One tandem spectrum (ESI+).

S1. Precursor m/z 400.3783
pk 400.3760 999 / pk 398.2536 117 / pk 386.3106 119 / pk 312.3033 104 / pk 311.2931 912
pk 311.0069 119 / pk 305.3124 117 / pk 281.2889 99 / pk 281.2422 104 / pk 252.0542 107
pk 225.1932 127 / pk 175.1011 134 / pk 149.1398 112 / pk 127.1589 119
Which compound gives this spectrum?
Best ion formula, uncertain: C24H50NO3+. RT 6.9 min.

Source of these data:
Species: Homo sapiens
Mass spectrometer: maXis
Sample: material: skin swab
Title: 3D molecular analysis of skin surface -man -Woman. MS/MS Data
